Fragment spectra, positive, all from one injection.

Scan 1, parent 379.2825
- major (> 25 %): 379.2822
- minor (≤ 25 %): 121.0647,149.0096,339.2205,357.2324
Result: Tentative composition C21H40NaO4+. Confidence 0.54. Observed at 516 s.
Fragment ions: 121.0647 C8H9O+ | 379.2822 C21H40NaO4+ precursor

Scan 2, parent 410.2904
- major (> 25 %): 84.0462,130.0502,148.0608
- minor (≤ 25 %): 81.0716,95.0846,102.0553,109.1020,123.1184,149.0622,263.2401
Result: Tentative composition C23H40NO5+. This ion alone may not settle the call. Confidence 0.61. Observed at 446 s.
Fragment ions: 102.0553 C4H8NO2+ | 109.1020 C8H13+ | 130.0502 C5H8NO3+ | 148.0608 C5H10NO4+

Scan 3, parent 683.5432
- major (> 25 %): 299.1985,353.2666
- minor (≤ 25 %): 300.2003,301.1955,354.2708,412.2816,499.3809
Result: Tentative composition C38H76NaO8+. Confidence 0.82. Observed at 502 s.
Fragment ions: 353.2666 C19H38NaO4+

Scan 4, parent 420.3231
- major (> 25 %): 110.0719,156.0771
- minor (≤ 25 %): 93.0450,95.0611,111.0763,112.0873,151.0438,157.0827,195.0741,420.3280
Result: Tentatively the lipid FA 18:1 amide of histidine (C24H41N3O3, [M+H]+). Confidence 0.53. Observed at 414 s.
Fragment ions: 93.0450 C5H5N2+ | 95.0611 C5H7N2+ | 110.0719 C5H8N3+ | 156.0771 C6H10N3O2+

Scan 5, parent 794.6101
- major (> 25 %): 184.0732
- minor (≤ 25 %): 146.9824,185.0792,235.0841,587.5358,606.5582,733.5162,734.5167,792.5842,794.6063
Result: Tentative composition C46H85NO7P+. Likely class: Glycerophospholipids. Confidence 0.63. Observed at 531 s.
Fragment ions: 184.0732 C5H15NO4P+ | 794.6063 C46H85NO7P+ precursor

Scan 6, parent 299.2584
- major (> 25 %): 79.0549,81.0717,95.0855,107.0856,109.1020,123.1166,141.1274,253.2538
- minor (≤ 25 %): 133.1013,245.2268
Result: Tentatively 10-Oxooctadecanoic acid, CCCCCCCCC(=O)CCCCCCCCC(=O)O (C18H34O3, [M+H]+). Confidence 0.64. Observed at 470 s.
Candidates for C18H34O3 [M+H]+, with the chance of each: 10-Oxooctadecanoic acid, CCCCCCCCC(=O)CCCCCCCCC(=O)O: 0.64 | other: 0.36
Fragment ions: 79.0549 C6H7+ | 95.0855 C7H11+ | 107.0856 C8H11+ | 109.1020 C8H13+ | 123.1166 C9H15+ | 133.1013 C10H13+ | 141.1274 C9H17O+ | 245.2268 C18H29+ | 253.2538 C17H33O+

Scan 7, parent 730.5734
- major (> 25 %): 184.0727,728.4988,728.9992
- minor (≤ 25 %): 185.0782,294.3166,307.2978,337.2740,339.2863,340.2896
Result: The ion is C41H81NO7P+. Observed at 578 s.

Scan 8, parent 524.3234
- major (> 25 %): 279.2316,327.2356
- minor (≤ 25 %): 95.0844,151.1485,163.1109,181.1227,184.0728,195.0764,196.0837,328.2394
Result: Low-mass fragments fit 151.1485 C11H19+. Observed at 417 s.

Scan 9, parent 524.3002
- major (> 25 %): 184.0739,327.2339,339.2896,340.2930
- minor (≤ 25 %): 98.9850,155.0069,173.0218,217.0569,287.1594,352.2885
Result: Tentatively the lipid LPS 18:1 (C24H46NO9P, [M+H]+). Confidence 0.55. Observed at 421 s.
Fragment ions: 98.9850 H4O4P+ | 173.0218 C3H10O6P+ | 184.0739 C5H15NO4P+ | 339.2896 C21H39O3+

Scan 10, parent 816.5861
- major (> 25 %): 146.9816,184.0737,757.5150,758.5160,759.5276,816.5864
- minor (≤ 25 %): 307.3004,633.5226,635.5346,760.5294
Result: Tentative composition C46H84NNaO7P+. Likely class: Glycerophospholipids. Confidence 0.66. Observed at 569 s.
Fragment ions: 146.9816 C2H5NaO4P+ | 307.3004 C21H39O+ | 757.5150 C43H75NaO7P+ | 759.5276 C43H77NaO7P+ | 816.5864 C46H84NNaO7P+ precursor

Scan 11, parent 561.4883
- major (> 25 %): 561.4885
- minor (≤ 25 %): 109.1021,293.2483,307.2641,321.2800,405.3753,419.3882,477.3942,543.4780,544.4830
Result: The ion is C36H65O4+. This scan alone may not settle the call. Confidence 0.97. Observed at 517 s.
Fragment ions: 109.1021 C8H13+ | 293.2483 C19H33O2+ | 307.2641 C20H35O2+ | 321.2800 C21H37O2+ | 419.3882 C28H51O2+ | 477.3942 C30H53O4+ | 543.4780 C36H63O3+ | 561.4885 C36H65O4+ precursor

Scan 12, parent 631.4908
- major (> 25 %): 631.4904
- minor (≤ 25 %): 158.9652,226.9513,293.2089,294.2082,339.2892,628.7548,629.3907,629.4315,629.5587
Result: The ion is C37H68NaO6+. This scan alone may not settle the call. Observed at 661 s.

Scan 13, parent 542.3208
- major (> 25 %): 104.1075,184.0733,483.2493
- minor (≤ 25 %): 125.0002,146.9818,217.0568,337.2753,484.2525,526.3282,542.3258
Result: Tentative composition C26H50NNaO7P+. Likely class: Glycerophospholipids. Confidence 0.87. Observed at 409 s.
Fragment ions: 104.1075 C5H14NO+ | 146.9818 C2H5NaO4P+ | 337.2753 C21H37O3+ | 483.2493 C23H41NaO7P+ | 542.3258 C26H50NNaO7P+ precursor

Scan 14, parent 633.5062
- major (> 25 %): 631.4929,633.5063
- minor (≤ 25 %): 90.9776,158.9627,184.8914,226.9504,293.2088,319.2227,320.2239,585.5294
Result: Tentative formulas, best first: C34H69N2O8+ (54% of fragment height). Observed at 658 s.

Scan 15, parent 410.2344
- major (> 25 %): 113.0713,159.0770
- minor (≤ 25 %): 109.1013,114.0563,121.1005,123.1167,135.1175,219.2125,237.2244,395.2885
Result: Tentative composition C20H37NNaO4S+. This scan alone may not settle the call. Observed at 412 s.

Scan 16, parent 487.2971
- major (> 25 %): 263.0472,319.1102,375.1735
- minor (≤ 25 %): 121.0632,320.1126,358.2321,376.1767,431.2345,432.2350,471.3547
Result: Tentatively CC(C)(C)c1cc2c(c(C(C)(C)C)c1)OP(=O)(O)Oc1c(cc(C(C)(C)C)cc1C(C)(C)C)C2 (C29H43O4P, [M+H]+). Likely class: Organic phosphoric acids and derivatives. Confidence 0.57. Observed at 480 s.
Candidates for C29H43O4P [M+H]+, with the chance of each: CC(C)(C)c1cc2c(c(C(C)(C)C)c1)OP(=O)(O)Oc1c(cc(C(C)(C)C)cc1C(C)(C)C)C2: 0.57 | other: 0.43
Fragment ions: 263.0472 C13H12O4P+ | 319.1102 C17H20O4P+ | 375.1735 C21H28O4P+ | 431.2345 C25H36O4P+

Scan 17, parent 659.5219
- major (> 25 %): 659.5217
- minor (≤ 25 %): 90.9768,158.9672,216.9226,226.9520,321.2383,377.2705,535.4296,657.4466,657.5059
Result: Reads as inorganic or metal-containing ion. Confidence 0.80. Observed at 674 s.

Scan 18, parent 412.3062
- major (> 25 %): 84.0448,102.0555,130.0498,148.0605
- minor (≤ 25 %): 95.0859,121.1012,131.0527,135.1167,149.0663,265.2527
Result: Tentatively the lipid FA 18:1 amide of glutamic acid (C23H41NO5, [M+H]+). Confidence 0.52. Observed at 470 s.
Fragment ions: 84.0448 C4H6NO+ | 95.0859 C7H11+ | 102.0555 C4H8NO2+ | 121.1012 C9H13+ | 130.0498 C5H8NO3+ | 135.1167 C10H15+ | 148.0605 C5H10NO4+ | 265.2527 C18H33O+

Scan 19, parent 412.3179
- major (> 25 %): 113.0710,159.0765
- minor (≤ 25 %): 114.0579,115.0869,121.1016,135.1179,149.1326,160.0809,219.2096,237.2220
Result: Tentatively the lipid FA 16:1 amide of citrulline (C22H41N3O4, [M+H]+). Confidence 0.68. Observed at 413 s.
Fragment ions: 113.0710 C5H9N2O+ | 115.0869 C5H11N2O+ | 121.1016 C9H13+ | 135.1179 C10H15+ | 149.1326 C11H17+ | 159.0765 C6H11N2O3+ | 237.2220 C16H29O+

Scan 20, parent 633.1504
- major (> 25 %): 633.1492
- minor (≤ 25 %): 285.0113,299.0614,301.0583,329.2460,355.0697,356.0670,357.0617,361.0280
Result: Reads as siloxane background ion. This scan alone may not settle the call. Confidence 0.93. Observed at 571 s.

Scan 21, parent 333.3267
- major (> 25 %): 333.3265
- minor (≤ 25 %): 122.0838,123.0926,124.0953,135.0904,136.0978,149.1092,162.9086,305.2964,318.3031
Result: The ion is C22H41N2+. This scan alone may not settle the call. Confidence 0.95. Observed at 638 s.
Candidates for C22H41N2 [M]+, with the chance of each: N,N-dimethyl-1-pentadecylpyridin-1-ium-4-amine, CCCCCCCCCCCCCCC[n+]1ccc(N(C)C)cc1: 0.10 | other: 0.90
Fragment ions: 122.0838 C7H10N2+• | 123.0926 C7H11N2+ | 305.2964 C20H37N2+ | 318.3031 C21H38N2+• | 333.3265 C22H41N2+ precursor

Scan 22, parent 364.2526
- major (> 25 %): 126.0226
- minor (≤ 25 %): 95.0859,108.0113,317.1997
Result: [M+H]+ of C18H37NO4S; a weak lead is Tau-C16:0, CCCCCCCCCCCCCCCC(=O)NCCS(=O)(=O)O or something close to it. Confidence 0.65. Observed at 423 s.
Candidates for C18H37NO4S [M+H]+, with the chance of each: Tau-C16:0, CCCCCCCCCCCCCCCC(=O)NCCS(=O)(=O)O: 0.65 | other: 0.35
Fragment ions: 95.0859 C7H11+ | 108.0113 C2H6NO2S+ | 126.0226 C2H8NO3S+

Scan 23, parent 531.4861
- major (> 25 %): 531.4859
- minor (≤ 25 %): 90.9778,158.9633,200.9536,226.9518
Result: The ion is C32H64N2NaO2+. This ion alone may not settle the call. Observed at 669 s.

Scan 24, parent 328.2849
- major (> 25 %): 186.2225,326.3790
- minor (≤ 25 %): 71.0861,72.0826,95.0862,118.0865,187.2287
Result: C19H38NO3+; most likely C19H37NO3 as [M+H]+. No structure assigned. Some main peaks are unassigned, so the spectrum may be mixed. Observed at 478 s.

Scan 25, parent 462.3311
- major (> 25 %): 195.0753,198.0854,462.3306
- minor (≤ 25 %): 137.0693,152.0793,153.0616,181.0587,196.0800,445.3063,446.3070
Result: The ion is C24H45N3NaO4+. Likely class: Carboxylic acids and derivatives. Confidence 0.99. Observed at 451 s.
Fragment ions: 137.0693 C5H10N2NaO+ | 152.0793 C5H11N3NaO+ | 181.0587 C6H10N2NaO3+ | 198.0854 C6H13N3NaO3+ | 445.3063 C24H42N2NaO4+ | 462.3306 C24H45N3NaO4+ precursor

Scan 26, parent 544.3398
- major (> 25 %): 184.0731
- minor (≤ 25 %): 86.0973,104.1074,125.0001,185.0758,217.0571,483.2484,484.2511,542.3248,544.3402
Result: Probably LPC 20:4, C28H50NO7P, as [M+H]+. Confidence 0.73. Observed at 410 s.
Fragment ions: 104.1074 C5H14NO+ | 125.0001 C2H6O4P+ | 184.0731 C5H15NO4P+ | 544.3402 C28H51NO7P+ precursor

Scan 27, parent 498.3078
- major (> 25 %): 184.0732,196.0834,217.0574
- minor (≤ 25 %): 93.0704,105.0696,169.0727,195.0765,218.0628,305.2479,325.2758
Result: Low-mass fragments fit 105.0696 C8H9+, 93.0704 C7H9+. Observed at 414 s.

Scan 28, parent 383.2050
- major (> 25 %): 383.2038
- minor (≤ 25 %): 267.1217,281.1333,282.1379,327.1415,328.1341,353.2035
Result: Likely Tributyl citrate, CCCCOC(=O)CC(O)(CC(=O)OCCCC)C(=O)OCCCC (C18H32O7, [M+Na]+). Confidence 0.85. Observed at 447 s.
Candidates for C18H32O7 [M+Na]+, with the chance of each: Tributyl citrate, CCCCOC(=O)CC(O)(CC(=O)OCCCC)C(=O)OCCCC: 0.85 | tris(2-methylpropyl) 2-hydroxypropane-1,2,3-tricarboxylate, CC(C)COC(=O)CC(O)(CC(=O)OCC(C)C)C(=O)OCC(C)C: 0.06 | other: 0.09
Fragment ions: 267.1217 C12H20NaO5+ | 327.1415 C14H24NaO7+ | 383.2038 C18H32NaO7+ precursor

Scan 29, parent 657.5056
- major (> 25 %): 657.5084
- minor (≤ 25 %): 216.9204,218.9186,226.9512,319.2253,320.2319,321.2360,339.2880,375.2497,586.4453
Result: Tentative composition C39H70NaO6+. Observed at 660 s.
Fragment ions: 319.2253 C18H32NaO3+ | 339.2880 C19H40NaO3+ | 375.2497 C21H36NaO4+ | 657.5084 C39H70NaO6+ precursor

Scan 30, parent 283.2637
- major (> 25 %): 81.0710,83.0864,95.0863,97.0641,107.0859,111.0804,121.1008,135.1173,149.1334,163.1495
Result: C18H35O2+; most likely C18H34O2 as [M+H]+. No structure assigned. Confidence 0.86. Observed at 541 s.
Fragment ions: 81.0710 C6H9+ | 83.0864 C6H11+ | 95.0863 C7H11+ | 97.0641 C6H9O+ | 107.0859 C8H11+ | 111.0804 C7H11O+ | 121.1008 C9H13+ | 135.1173 C10H15+ | 149.1334 C11H17+

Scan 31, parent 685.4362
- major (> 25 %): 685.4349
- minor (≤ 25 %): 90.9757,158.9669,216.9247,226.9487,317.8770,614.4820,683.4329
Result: The ion is C42H63NaO4P+. This ion alone may not settle the call. Observed at 700 s.

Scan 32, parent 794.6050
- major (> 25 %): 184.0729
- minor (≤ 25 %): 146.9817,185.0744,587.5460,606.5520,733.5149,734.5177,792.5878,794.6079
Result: C46H85NO7P+; most likely C46H84NO7P as [M+H]+. No structure assigned. Likely class: Glycerophospholipids. This scan alone may not settle the call. Confidence 0.92. Observed at 575 s.
Fragment ions: 184.0729 C5H15NO4P+ | 794.6079 C46H85NO7P+ precursor

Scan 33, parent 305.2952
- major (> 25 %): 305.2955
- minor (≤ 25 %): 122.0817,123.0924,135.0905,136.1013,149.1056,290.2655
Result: Low-mass fragments fit 123.0924 C7H11N2+. Observed at 596 s.

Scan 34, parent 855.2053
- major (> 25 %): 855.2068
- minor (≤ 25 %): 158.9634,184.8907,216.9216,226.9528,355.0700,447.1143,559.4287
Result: Reads as siloxane background ion. This scan alone may not settle the call. Confidence 0.93. Observed at 655 s.

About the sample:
Source given for the study: food metagenome
Instrument: maXis
Extract: ethanol
Material: beef
Method: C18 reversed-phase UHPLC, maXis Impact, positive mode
Title: Sytem wide MS class 2018 FoodOmics - Full
